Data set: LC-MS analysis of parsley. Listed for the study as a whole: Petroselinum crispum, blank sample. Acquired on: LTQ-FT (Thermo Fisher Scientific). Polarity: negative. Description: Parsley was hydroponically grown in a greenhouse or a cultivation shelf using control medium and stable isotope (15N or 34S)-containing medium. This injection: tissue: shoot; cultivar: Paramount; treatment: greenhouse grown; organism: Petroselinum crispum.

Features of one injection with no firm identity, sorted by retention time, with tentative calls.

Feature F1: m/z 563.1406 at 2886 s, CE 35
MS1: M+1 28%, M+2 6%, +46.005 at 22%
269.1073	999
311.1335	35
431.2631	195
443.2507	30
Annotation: Composition C26H27O14-; not identified further. This scan alone may not settle the call. Some main peaks are unassigned, so the spectrum may be mixed.

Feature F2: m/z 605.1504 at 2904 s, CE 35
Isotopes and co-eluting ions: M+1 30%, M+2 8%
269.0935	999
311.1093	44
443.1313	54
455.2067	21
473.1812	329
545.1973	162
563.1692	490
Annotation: Tentative composition C28H29O15-. This scan alone may not settle the call. Some main peaks are unassigned, so the spectrum may be mixed.

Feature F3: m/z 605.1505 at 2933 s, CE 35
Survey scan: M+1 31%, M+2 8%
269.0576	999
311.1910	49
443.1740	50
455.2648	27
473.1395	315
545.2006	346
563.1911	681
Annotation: Tentative composition C28H29O15-. This scan alone may not settle the call. Some main peaks are unassigned, so the spectrum may be mixed.

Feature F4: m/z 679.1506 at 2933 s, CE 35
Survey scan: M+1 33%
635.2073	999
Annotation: Composition C30H31O18-; not identified further. This scan alone may not settle the call. Some main peaks are unassigned, so the spectrum may be mixed.

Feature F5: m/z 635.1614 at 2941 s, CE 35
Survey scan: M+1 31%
283.9989	316
285.0544	100
299.0717	999	C20H11O3-
341.0546	47
473.2025	36
489.2339	55
503.2219	159
575.2394	212
593.1512	543	C27H29O15- (loss of C2H2O)
Annotation: Tentative composition C29H31O16-. Estimated probability 0.78.

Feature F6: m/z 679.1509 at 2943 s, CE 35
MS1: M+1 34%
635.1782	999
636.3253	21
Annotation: Composition C30H31O18-; not identified further. This scan alone may not settle the call. Some main peaks are unassigned, so the spectrum may be mixed.

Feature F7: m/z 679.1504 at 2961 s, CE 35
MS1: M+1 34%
635.1610	999	C29H31O16- (loss of CO2)
Annotation: Tentative composition C30H31O18-. This scan alone may not settle the call. Estimated probability 0.87.

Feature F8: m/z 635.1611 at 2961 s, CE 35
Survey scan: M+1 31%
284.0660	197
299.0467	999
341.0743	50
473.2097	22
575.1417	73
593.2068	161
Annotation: Tentative composition C29H31O16-. This scan alone may not settle the call. Some main peaks are unassigned, so the spectrum may be mixed.

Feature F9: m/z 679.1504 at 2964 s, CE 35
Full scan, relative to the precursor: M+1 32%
635.1612	999	C29H31O16- (loss of CO2)
Annotation: Tentative composition C30H31O18-. Estimated probability 0.89.

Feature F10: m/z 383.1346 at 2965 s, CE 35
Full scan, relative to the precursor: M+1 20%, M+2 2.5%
164.1435	259
179.0707	999	C10H11O3-
Annotation: Tentative composition C18H23O9-. Estimated probability 0.64.

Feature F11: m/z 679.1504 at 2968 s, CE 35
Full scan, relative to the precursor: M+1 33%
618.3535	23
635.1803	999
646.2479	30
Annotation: Tentative composition C30H31O18-. This scan alone may not settle the call. Some main peaks are unassigned, so the spectrum may be mixed.

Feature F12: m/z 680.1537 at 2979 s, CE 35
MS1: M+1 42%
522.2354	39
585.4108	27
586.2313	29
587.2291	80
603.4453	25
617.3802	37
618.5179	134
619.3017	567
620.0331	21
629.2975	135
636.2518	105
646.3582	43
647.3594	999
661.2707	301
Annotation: Tentative composition C30H31O18-. What was isolated is the M+1 isotope of that ion.

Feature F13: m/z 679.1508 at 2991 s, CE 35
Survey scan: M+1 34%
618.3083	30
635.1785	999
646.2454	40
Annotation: Tentative composition C30H31O18-. This scan alone may not settle the call. Some main peaks are unassigned, so the spectrum may be mixed.

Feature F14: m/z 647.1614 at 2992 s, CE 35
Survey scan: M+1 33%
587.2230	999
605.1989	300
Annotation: Composition C30H31O16-; not identified further. This scan alone may not settle the call. Some main peaks are unassigned, so the spectrum may be mixed.

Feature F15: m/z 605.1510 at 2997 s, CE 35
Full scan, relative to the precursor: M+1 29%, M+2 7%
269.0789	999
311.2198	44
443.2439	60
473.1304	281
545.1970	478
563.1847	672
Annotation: Tentative composition C28H29O15-. This scan alone may not settle the call. Some main peaks are unassigned, so the spectrum may be mixed.

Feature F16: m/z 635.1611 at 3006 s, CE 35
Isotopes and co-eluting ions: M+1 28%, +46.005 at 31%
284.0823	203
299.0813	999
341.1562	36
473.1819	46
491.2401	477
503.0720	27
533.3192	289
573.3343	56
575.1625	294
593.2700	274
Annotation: Tentative composition C29H31O16-. This scan alone may not settle the call. Some main peaks are unassigned, so the spectrum may be mixed.

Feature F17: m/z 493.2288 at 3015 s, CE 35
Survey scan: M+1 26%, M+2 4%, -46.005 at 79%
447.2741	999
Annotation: Tentative composition C22H37O12-. This scan alone may not settle the call. Some main peaks are unassigned, so the spectrum may be mixed.

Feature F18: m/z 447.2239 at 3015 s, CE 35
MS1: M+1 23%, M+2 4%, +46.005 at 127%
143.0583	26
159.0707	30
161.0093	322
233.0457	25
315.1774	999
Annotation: Tentative composition C21H35O10-. Some main peaks are unassigned, so the spectrum may be mixed.

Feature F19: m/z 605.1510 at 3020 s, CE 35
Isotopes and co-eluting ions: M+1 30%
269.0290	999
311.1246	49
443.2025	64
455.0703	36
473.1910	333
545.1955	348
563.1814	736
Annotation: Tentative composition C28H29O15-. This scan alone may not settle the call. Some main peaks are unassigned, so the spectrum may be mixed.

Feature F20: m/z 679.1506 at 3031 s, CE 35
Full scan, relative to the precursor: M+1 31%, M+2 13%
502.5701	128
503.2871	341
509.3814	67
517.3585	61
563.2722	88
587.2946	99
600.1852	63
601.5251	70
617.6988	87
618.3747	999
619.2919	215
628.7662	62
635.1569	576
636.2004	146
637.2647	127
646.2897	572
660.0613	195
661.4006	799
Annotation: Tentative composition C30H31O18-. Some main peaks are unassigned, so the spectrum may be mixed.

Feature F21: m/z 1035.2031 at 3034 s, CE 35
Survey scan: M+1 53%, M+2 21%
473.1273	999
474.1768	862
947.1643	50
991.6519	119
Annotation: Tentative composition C48H43O26-. This scan alone may not settle the call.

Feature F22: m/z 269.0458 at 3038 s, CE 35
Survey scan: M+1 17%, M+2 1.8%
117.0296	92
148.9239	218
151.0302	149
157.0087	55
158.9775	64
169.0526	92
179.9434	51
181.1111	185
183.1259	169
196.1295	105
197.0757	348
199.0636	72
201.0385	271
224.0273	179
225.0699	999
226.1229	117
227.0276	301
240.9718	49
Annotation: Tentative composition C15H9O5-. This scan alone may not settle the call.

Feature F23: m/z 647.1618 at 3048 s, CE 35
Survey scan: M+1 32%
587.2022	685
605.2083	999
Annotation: Tentative composition C30H31O16-. This scan alone may not settle the call. Some main peaks are unassigned, so the spectrum may be mixed.

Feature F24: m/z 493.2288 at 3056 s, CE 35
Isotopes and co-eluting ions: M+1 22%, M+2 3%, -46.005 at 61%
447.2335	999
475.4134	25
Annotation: Tentative composition C22H37O12-. This ion alone may not settle the call. Some main peaks are unassigned, so the spectrum may be mixed.

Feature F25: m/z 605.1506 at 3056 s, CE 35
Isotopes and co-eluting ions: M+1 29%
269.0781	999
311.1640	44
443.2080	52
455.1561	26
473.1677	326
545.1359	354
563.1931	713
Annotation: Tentative composition C28H29O15-. This scan alone may not settle the call. Some main peaks are unassigned, so the spectrum may be mixed.
